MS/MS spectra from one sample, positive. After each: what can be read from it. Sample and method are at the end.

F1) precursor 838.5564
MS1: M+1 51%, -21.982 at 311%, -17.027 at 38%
strong (>30%): 184.0735 655.4902 [C41H68O4P+]
medium (5-30%): 86.0973 [C5H12N+]
weak (<5%): 113.8803 125.0001 146.9820 [C2H5NaO4P+] 181.1695 247.2241 300.0446 356.8515 509.8462 531.8046 775.6852 779.4780
Result: Ion formula probably C44H82NNaO10P+. Likely class: Glycerophospholipids. Another ion of the same compound would help confirm this. Estimated probability 0.79. RT = 2.1 min CE 30.

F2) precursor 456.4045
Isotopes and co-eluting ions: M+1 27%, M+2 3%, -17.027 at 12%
strong (>30%): 85.0293 [C4H5O2+] 456.4041 [precursor]
medium (5-30%): 53.9546 60.0818 [C3H10N+] 66.0877 71.8795 73.9429 416.9130
Result: Ion formula probably C27H54NO4+. Likely class: Fatty Acyls. Estimated probability 0.82. RT = 2.0 min CE 30.

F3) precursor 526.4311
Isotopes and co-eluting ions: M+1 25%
strong (>30%): 57.0709 [C4H9+] 71.0864 [C5H11+] 89.0603 133.0861 228.9141 358.2694 430.4410
medium (5-30%): 98.0034 151.0963 [C6H15O4+] 182.1097 [C14H14+•]
Result: Likely formula C27H56O8 ([M+NH4]+, ion C27H60NO8+). Estimated probability 0.72. RT = 2.1 min CE 30.
Candidates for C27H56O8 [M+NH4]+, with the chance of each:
CCCCCCCCCCCCCOCCOCCOCCOCCOCCOCCOCCO: 0.43
something else: 0.57

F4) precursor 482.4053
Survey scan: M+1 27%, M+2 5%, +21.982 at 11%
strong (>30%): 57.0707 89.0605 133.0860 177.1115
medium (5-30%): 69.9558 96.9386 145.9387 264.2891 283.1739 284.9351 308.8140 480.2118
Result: Ion formula C25H56NO7+; adduct and structure open. A better scan would help confirm this. RT = 2.1 min CE 30.

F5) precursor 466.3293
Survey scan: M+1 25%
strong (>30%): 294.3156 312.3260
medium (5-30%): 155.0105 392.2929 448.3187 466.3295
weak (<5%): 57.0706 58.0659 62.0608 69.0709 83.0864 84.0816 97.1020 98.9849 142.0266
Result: Ion formula C23H49NO6P+; adduct and structure open. RT = 1.9 min CE 30.

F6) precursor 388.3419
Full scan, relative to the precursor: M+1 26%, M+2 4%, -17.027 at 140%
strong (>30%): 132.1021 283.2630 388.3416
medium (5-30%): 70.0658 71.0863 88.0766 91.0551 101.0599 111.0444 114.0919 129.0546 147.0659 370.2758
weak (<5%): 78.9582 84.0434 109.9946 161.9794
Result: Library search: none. No confident formula. By mass alone: 114.0919 C6H12NO+, 91.0551 C7H7+, 88.0766 C4H10NO+, 71.0863 C5H11+, 70.0658 C4H8N+. RT = 1.9 min CE 30.

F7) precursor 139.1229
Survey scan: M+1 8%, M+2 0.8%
strong (>30%): 139.1230 [precursor]
medium (5-30%): 110.0843
weak (<5%): 83.0612 [C4H7N2+ loss of C4H8] 109.0769 [C6H9N2+ loss of C2H6] 124.0999
Result: Likely formula C8H14N2 ([M+H]+, ion C8H15N2+). Estimated probability 0.81. RT = 1.9 min CE 30.

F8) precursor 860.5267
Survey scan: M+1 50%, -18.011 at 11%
strong (>30%): 71.0865 [C5H11+] 95.0862 [C7H11+] 184.0735 [C5H15NO4P+] 341.3046 517.3869
medium (5-30%): 67.0554 [C5H7+] 69.0708 [C5H9+] 79.0550 [C6H7+] 81.0706 [C6H9+] 85.1020 [C6H13+] 88.0401 [C3H6NO2+] 109.1016 [C8H13+] 257.1901 299.2000 [C13H32O5P+] 354.2998 395.3148 639.4991 657.5040 [C41H70O4P+]
Result: Ion formula probably C44H79NO13P+. A better scan would help confirm this. Estimated probability 0.73. RT = 1.9 min CE 30.

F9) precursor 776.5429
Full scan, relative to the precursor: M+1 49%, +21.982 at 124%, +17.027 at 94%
strong (>30%): 184.0735 [C5H15NO4P+]
medium (5-30%): 86.0972 [C5H12N+]
weak (<5%): 61.9973 98.9181 212.0154 221.2392 367.6725 594.9418
Result: Ion formula probably C41H79NO10P+. Estimated probability 0.84. RT = 2.1 min CE 30.

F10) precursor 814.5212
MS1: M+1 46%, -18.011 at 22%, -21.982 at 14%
strong (>30%): 184.0734 [C5H15NO4P+]
medium (5-30%): 86.0972 [C5H12N+]
weak (<5%): 67.0551 81.0706 89.0605 90.9144 125.0002 [C2H6O4P+] 133.0860 224.7907 339.2872 563.6072 647.4211 655.4977 673.4974
Result: Ion formula probably C43H77NO11P+. Estimated probability 0.68. RT = 1.9 min CE 30.

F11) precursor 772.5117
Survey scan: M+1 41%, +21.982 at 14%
strong (>30%): 184.0735 [C5H15NO4P+]
medium (5-30%): 67.0550 [C5H7+] 71.0862 [C5H11+] 81.0706 [C6H9+] 83.0863 [C6H11+] 93.0705 [C7H9+] 109.1016 [C8H13+] 321.0032 613.4807 [C32H70O8P+] 631.4894 [C39H68O4P+]
weak (<5%): 79.0115 86.0974 [C5H12N+] 109.1440 123.1176 [C9H15+] 147.0797 274.0028
Result: Ion formula probably C41H75NO10P+. Estimated probability 0.56. RT = 2.0 min CE 30.

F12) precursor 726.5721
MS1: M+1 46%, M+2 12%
strong (>30%): 89.0603 133.0861
medium (5-30%): 83.0860 [C6H11+] 95.1222 97.1017 [C7H13+] 177.1119 377.9351 549.4766 [C31H65O7+] 688.3011
Result: [M+NH4]+ of C38H76O11; a weak lead is CCCCCCCCC=CCCCCCCCCOCCOCCOCCOCCOCCOCCOCCOCCOCCOCCO or something close to it. Estimated probability 0.56. RT = 2.0 min CE 30.
Candidates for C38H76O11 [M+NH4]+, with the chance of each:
CCCCCCCCC=CCCCCCCCCOCCOCCOCCOCCOCCOCCOCCOCCOCCOCCO: 0.56
something else: 0.44

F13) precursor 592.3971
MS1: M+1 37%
strong (>30%): 81.0707 [C6H9+] 109.0653 [C7H9O+] 201.1122 [C10H17O4+]
medium (5-30%): 56.0297 94.9742 127.0752 [C7H11O2+] 183.1022 [C10H15O3+] 294.3142 392.2932 [C20H43NO4P+] 525.9258
Result: Tentatively the lipid PE 25:1 (C30H58NO8P, [M+H]+). A better scan would help confirm this. Estimated probability 0.68. RT = 2.0 min CE 30.

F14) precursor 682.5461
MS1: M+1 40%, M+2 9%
strong (>30%): 89.0605 133.0860
medium (5-30%): 55.0549 [C4H7+] 69.0709 [C5H9+] 80.0895 83.0865 [C6H11+] 97.1021 [C7H13+] 177.8626 183.9870 195.0602 397.2058 494.0612
Result: [M+NH4]+ of C36H72O10; a weak lead is CCCCCCCCC=CCCCCCCCCOCCOCCOCCOCCOCCOCCOCCOCCOCCO or something close to it. A better scan would help confirm this. Estimated probability 0.55. RT = 2.0 min CE 30.
Candidates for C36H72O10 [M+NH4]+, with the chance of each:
CCCCCCCCC=CCCCCCCCCOCCOCCOCCOCCOCCOCCOCCOCCOCCO: 0.55
something else: 0.45

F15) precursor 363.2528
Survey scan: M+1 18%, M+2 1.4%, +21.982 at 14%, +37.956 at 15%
strong (>30%): 57.0709 [C4H9+] 149.0237 [C8H5O3+]
medium (5-30%): 99.1173 [C7H15+] 140.0477 232.1284
weak (<5%): 218.0933 299.3167
Result: [M+H]+ of C22H34O4; a weak lead is Diheptyl phthalate, CCCCCCCOC(=O)c1ccccc1C(=O)OCCCCCCC or something close to it. Estimated probability 0.65. RT = 2.0 min CE 30.
Candidates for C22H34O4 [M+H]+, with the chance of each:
Diisoheptyl phthalate, CC(C)CCCCOC(=O)c1ccccc1C(=O)OCCCCC(C)C: 0.30
Diheptyl phthalate, CCCCCCCOC(=O)c1ccccc1C(=O)OCCCCCCC: 0.13
bis(4,4-dimethylpentyl) benzene-1,2-dicarboxylate, CC(C)(C)CCCOC(=O)c1ccccc1C(=O)OCCCC(C)(C)C: 0.08
bis(2-ethylpentyl) benzene-1,2-dicarboxylate, CCCC(CC)COC(=O)c1ccccc1C(=O)OCC(CC)CCC: 0.05
bis(4-methylhexyl) benzene-1,2-dicarboxylate, CCC(C)CCCOC(=O)c1ccccc1C(=O)OCCCC(C)CC: 0.05
something else: 0.39

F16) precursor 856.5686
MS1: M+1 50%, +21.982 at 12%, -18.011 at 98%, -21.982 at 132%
strong (>30%): 184.0735
medium (5-30%): 86.0973 [C5H12N+] 673.4911
weak (<5%): 60.0818 104.1075 112.1323 137.0194
Result: Ion formula probably C44H84NNaO11P+. Another ion of the same compound would help confirm this. Estimated probability 0.73. RT = 2.1 min CE 30.

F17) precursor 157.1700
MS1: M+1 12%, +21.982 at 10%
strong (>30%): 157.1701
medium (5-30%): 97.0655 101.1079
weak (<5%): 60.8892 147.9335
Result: Ion formula probably C9H21N2+. RT = 2.0 min CE 30.

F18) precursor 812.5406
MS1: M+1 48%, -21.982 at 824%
strong (>30%): 184.0735 629.4756
medium (5-30%): 86.0973 [C5H12N+] 146.9820 [C2H5NaO4P+] 753.4672
weak (<5%): 60.0819 69.9421 71.0738 71.0864 83.0863 95.0861 125.0004 305.2096 335.2175 441.2402 497.2258 501.3596 812.5386 [precursor]
Result: Tentatively the lipid PC 34:2;O2 (C42H80NO10P, [M+Na]+). Estimated probability 0.54. RT = 2.1 min CE 30.

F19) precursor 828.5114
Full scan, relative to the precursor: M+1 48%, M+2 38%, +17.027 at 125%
strong (>30%): 86.0973 [C5H12N+] 184.0734 645.4509 769.4413
medium (5-30%): 124.9995 162.9556 [C2H5KO4P+] 341.3048 828.5082
weak (<5%): 85.1019 [C6H13+] 134.0523 147.8414 223.1661 275.0045 276.0288 317.9479 346.1825 [C23H24NO2+] 355.4411 507.8828
Result: Ion formula probably C42H80KNO10P+. Another ion of the same compound would help confirm this. Estimated probability 0.90. RT = 2.1 min CE 30.

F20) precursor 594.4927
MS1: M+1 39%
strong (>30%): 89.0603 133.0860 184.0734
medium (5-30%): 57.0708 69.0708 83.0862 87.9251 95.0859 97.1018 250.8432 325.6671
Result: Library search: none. No confident formula. By mass alone: 97.1018 C7H13+, 95.0859 C7H11+, 89.0603 C4H9O2+, 83.0862 C6H11+, 69.0708 C5H9+, 57.0708 C4H9+. Often a marker: 89.0603 (polyethylene glycol unit); isomers are possible. RT = 2.1 min CE 30.

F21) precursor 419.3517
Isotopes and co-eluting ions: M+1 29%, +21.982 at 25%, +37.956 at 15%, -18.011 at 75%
strong (>30%): 81.0706 [C6H9+] 401.3415
medium (5-30%): 57.0708 [C4H9+] 69.0709 [C5H9+] 71.0501 [C4H7O+] 71.0863 [C5H11+] 83.0861 [C6H11+] 85.1018 [C6H13+] 95.0861 [C7H11+] 109.1019 [C8H13+] 115.0755 [C6H11O2+] 135.1164 149.0231 159.1170 [C12H15+] 163.1488 [C12H19+] 247.2421 365.3214 [C27H41+ loss of 3 H2O] 383.3305
Result: Likely formula C27H46O3 ([M+H]+, ion C27H47O3+). Likely class: Steroids and steroid derivatives. Estimated probability 0.84. RT = 2.0 min CE 30.
Candidates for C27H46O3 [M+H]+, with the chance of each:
CC(C)CCCC(C)C1CCC2C3CC(=O)C4CC(O)C(O)CC4(C)C3CCC12C: 0.06
cholestan-6-oxo-3,5-diol (LMST01010126), CC(C)CCCC(C)C1CCC2C3CC(=O)C4(O)CC(O)CCC4(C)C3CCC12C: 0.05
CC(C)CCCC(C)C1CCC2C3CCC4(O)C(O)C(=O)CCC4(C)C3CCC12C: 0.03
something else: 0.86

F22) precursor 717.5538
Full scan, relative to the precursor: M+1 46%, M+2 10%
strong (>30%): 184.0735 [C5H15NO4P+]
weak (<5%): 79.0743 86.0972 [C5H12N+] 104.8970 212.8734 270.8173 277.3114 633.1184
Result: Likely formula C39H77N2O7P ([M+H]+, ion C39H78N2O7P+). Estimated probability 0.77. RT = 1.9 min CE 30.

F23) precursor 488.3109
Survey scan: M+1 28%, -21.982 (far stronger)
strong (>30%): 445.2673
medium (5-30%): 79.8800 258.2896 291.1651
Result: Ion formula probably C23H48NNaO6P+. A better scan would help confirm this. RT = 2.0 min CE 30.

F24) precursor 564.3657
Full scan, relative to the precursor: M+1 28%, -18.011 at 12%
strong (>30%): 71.0501 [C4H7O+] 99.0448 [C5H7O2+] 173.0810 [C8H13O4+]
medium (5-30%): 95.0866 [C7H11+] 107.0861 [C8H11+] 129.0551 [C6H9O3+] 129.8829 155.0103 [C3H8O5P+] 196.9783 294.3174 [C20H40N+] 392.2932 [C20H43NO4P+]
Result: Ion formula probably C28H55NO8P+. RT = 1.9 min CE 30.

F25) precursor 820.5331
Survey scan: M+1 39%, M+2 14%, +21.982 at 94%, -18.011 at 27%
strong (>30%): 184.0734 [C5H15NO4P+] 617.5134
medium (5-30%): 57.0709 [C4H9+] 71.0865 [C5H11+] 79.0550 [C6H7+] 81.0705 [C6H9+] 95.0862 [C7H11+] 109.1019 [C8H13+] 165.1058 173.1146 277.2172 [C18H29O2+] 341.3052 [C21H41O3+] 587.7615 609.4692 [C36H66O5P+] 692.0478
Result: Ion formula probably C42H79NO12P+. A better scan would help confirm this. Estimated probability 0.70. RT = 2.0 min CE 30.

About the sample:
Source: Homo sapiens
Acquired on: Thermo Q Exactive Orbitrap
Study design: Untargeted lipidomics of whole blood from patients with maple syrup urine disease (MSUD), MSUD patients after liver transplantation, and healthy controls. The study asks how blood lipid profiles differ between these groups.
Extract: methanol
Clinical group: healthy control
Method: reversed-phase C18, positive mode
Material: whole blood
Sample metadata: disease state: Healthy control
Title: Untargeted lipidomics characterization of blood samples from patients with maple syrup urine disease (MSUD) in comparison to healthy controls
Accession: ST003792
